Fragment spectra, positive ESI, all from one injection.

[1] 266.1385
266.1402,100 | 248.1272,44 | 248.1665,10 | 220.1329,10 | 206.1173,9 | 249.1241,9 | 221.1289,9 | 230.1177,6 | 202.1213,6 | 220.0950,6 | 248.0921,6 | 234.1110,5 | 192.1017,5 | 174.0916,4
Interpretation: Ion formula C14H20NO4+; adduct and structure open. RT = 2.8 min

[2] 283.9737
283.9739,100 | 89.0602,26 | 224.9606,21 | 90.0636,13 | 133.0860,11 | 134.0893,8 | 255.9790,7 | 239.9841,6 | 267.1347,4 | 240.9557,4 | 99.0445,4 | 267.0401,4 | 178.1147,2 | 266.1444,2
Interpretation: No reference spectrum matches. Formula: undetermined. Mass differences fit CO to 255.9790, CO2 to 239.9841. RT = 2.8 min

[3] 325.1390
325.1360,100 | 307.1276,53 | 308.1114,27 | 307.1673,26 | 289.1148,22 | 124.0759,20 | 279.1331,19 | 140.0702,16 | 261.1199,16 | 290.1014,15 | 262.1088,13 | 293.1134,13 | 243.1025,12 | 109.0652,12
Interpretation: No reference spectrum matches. Formula: undetermined. Mass differences fit CH4O to 293.1134, H2O + NH3 to 290.1014, CH2O2 to 279.1331. Fragments with one fitting formula: 124.0759 C7H10NO+, 109.0652 C7H9O+. RT = 2.9 min

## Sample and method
Source given for the study: environmental samples
Mass spectrometer: Q Exactive
Preparation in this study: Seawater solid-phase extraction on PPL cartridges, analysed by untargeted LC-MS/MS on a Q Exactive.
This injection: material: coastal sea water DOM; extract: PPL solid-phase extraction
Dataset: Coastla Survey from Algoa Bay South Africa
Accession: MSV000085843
